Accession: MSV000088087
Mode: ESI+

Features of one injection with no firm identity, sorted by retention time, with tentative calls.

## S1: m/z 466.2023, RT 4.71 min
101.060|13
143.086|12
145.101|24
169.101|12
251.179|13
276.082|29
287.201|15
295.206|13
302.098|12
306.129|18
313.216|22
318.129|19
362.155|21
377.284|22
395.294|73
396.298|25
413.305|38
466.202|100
Likely formula C27H28FNO5 ([M+H]+, ion C27H29FNO5+). A better scan would help confirm this. (p = 0.88).
Ranked candidates: CC(C)c1c(C(=O)O)c(-c2ccccc2)c(-c2ccc(F)cc2)n1CCC1CC(O)CC(=O)O1 as [M+H]+, p=0.07; CC(C)n1c(CCC2CC(O)CC(=O)O2)c(-c2ccc(F)cc2)c(-c2ccccc2)c1C(=O)O as [M+H]+, p=0.06; CC(C)c1c2c(c(-c3ccc(F)cc3)n1CCC(O)CC(O)CC(=O)O)-c1ccccc1C2=O as [M+H]+ (in silico), p=0.06; CC(C)c1c(C(=O)O)c(-c2ccccc2)c(-c2ccc(F)cc2)n1CCC(O)CC(O)CC(=O)O as [M+H-H2O]+, p=0.03; other, p=0.78

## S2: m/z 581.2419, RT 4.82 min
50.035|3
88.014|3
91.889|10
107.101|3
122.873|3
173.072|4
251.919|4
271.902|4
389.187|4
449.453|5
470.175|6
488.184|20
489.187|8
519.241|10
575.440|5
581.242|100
Tentative composition C33H35FN2NaO5+. Likely class: Pyrroles. (p = 0.60)

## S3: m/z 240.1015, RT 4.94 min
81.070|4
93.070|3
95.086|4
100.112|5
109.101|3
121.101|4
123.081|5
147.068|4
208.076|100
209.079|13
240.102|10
Fragment formulas: 208.076 C14H10NO+, 81.070 C6H9+. Likely formula C15H13NO2 ([M+H]+, ion C15H14NO2+). (p = 0.86).
Ranked candidates for C15H13NO2 [M+H]+: 3-methoxy-3-phenyl-2H-isoindol-1-one, COC1(c2ccccc2)NC(=O)c2ccccc21, p=0.20; methyl 2-(benzylideneamino)benzoate, COC(=O)c1ccccc1N=Cc1ccccc1, p=0.04; other, p=0.76

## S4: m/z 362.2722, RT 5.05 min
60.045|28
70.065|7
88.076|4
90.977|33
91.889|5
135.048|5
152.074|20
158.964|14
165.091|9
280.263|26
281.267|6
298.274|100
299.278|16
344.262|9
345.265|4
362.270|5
Likely formula C19H39NO3S ([M+H]+, ion C19H40NO3S+). (p = 0.88).
Ranked candidates for C19H39NO3S [M+H]+: CCCCCCCCCCCCCC(=O)NC(CO)CCS(C)=O (in silico), p=0.19; other, p=0.81

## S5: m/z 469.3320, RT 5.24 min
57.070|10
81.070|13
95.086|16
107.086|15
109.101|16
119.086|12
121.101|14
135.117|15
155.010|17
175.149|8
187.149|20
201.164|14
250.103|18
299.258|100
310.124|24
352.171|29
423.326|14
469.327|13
Main product ions: 299.258 C18H35O3+, 187.149 C14H19+, 135.117 C10H15+, 109.101 C8H13+, 107.086 C8H11+, 95.086 C7H11+. Tentative composition C30H45O4+. (p = 0.73)

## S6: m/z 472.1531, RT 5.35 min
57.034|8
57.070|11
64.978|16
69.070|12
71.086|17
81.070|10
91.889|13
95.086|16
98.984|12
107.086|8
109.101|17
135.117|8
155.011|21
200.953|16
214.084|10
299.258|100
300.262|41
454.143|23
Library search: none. No confident formula. Losses from the precursor: H2O to 454.143. By mass alone: 109.101 C8H13+, 95.086 C7H11+, 71.086 C5H11+.

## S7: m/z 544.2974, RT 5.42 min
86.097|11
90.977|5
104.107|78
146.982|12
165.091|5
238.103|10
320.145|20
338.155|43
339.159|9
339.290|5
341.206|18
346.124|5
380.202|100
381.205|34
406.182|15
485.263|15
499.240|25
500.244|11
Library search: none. No confident formula. Losses from the precursor: C2H7N to 499.240. By mass alone: 165.091 C10H13O2+, 104.107 C5H14NO+, 86.097 C5H12N+. Possible markers: 104.107 (choline).

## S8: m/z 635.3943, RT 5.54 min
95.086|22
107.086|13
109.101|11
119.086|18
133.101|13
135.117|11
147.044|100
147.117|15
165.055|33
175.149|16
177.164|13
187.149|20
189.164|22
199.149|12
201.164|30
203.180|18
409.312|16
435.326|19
Fragment formulas: 201.164 C15H21+, 189.164 C14H21+, 187.149 C14H19+, 165.055 C9H9O3+, 147.044 C9H7O2+, 95.086 C7H11+. [M+H]+ of C39H54O7; a weak lead is 3-O-Coumaroylarjunolic acid, CC1(C)CCC2(C(=O)O)CCC3(C)C(=CCC4C5(C)CC(O)C(OC(=O)C=Cc6ccc(O)cc6)C(C)(CO)C5CCC43C)C2C1 or something close to it. (p = 0.51).
Ranked candidates for C39H54O7 [M+H]+: 3-O-trans-p-coumaroyltormentic acid, CC1CCC2(C(=O)O)CCC3(C)C(=CCC4C5(C)CC(O)C(OC(=O)C=Cc6ccc(O)cc6)C(C)(C)C5CCC43C)C2C1(C)O, p=0.17; 3-O-Coumaroylarjunolic acid, CC1(C)CCC2(C(=O)O)CCC3(C)C(=CCC4C5(C)CC(O)C(OC(=O)C=Cc6ccc(O)cc6)C(C)(CO)C5CCC43C)C2C1, p=0.04; CC1(C)CCC2(C(=O)O)CCC3(C)C(=CCC4C5(C)CC(O)C(O)C(C)(COC(=O)C=Cc6ccc(O)cc6)C5CCC43C)C2C1, p=0.04; 3-O-Coumaroylasiatic acid, CC1CCC2(C(=O)O)CCC3(C)C(=CCC4C5(C)CC(O)C(OC(=O)C=Cc6ccc(O)cc6)C(C)(CO)C5CCC43C)C2C1C, p=0.03; other, p=0.72

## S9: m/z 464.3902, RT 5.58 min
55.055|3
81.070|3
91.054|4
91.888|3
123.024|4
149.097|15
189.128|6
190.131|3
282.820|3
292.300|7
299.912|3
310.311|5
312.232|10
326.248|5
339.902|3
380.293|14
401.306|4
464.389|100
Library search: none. No confident formula. By mass alone: 149.097 C10H13O+, 91.054 C7H7+, 55.055 C4H7+. Possible markers: 91.054 (benzyl or tropylium).

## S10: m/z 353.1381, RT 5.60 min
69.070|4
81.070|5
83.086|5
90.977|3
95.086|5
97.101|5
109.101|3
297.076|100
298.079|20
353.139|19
Likely formula C21H20O5 ([M+H]+, ion C21H21O5+). (p = 0.89).
Ranked candidates for C21H20O5 [M+H]+: Gancaonin G, COc1cc2occ(-c3ccc(O)cc3)c(=O)c2c(O)c1CC=C(C)C, p=0.06; Gancaonin A, COc1ccc(-c2coc3cc(O)c(CC=C(C)C)c(O)c3c2=O)cc1, p=0.04; other, p=0.90

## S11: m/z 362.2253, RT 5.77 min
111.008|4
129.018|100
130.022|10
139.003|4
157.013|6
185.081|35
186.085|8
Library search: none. No confident formula. By mass alone: 157.013 C6H5O5+, 129.018 C5H5O4+.

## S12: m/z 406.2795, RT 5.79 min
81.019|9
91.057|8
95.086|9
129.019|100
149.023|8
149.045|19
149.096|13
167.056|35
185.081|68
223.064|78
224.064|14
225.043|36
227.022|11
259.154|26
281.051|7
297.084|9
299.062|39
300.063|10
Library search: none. No confident formula. By mass alone: 149.096 C10H13O+, 149.045 C5H9O5+, 129.019 C5H5O4+.

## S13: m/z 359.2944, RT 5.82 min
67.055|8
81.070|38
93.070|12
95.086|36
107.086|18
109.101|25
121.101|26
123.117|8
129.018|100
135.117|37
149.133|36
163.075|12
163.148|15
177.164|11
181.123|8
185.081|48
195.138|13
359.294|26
Ion formula C24H39O2+; adduct and structure open. Likely class: Steroids and steroid derivatives. (p = 0.99).
Ranked candidates: Lithocholic acid, CC(CCC(=O)O)C1CCC2C3CCC4CC(O)CCC4(C)C3CCC12C as [M+H-H2O]+, p=0.08; CC(CCC(=O)O)C1CCC2C3CCC4C=CCCC4(C)C3CCC12C as [M+H]+, p=0.05; CC(CCC(=O)O)C1CCC2C3CCC4(O)CCCCC4(C)C3CCC12C as [M+H-H2O]+, p=0.05; CC(CCC(=O)O)C1CCC2C3CCC4CCCC(O)C4(C)C3CCC12C as [M+H-H2O]+, p=0.04; other, p=0.78

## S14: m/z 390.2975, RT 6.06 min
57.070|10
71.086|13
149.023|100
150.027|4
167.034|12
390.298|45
Ion formula C22H41NNaO3+; adduct and structure open. This ion alone may not settle the call.

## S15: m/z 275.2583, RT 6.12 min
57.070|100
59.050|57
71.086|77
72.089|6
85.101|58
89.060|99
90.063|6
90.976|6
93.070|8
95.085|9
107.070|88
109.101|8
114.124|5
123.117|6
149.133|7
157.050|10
[M+H]+ of C16H34O3; a weak lead is 2-(2-dodecoxyethoxy)ethanol, CCCCCCCCCCCCOCCOCCO or something close to it. (p = 0.61).
Ranked candidates for C16H34O3 [M+H]+: 2-(2-dodecoxyethoxy)ethanol, CCCCCCCCCCCCOCCOCCO, p=0.61; 3-dodecoxy-2-methoxypropan-1-ol, CCCCCCCCCCCCOCC(CO)OC, p=0.09; other, p=0.30
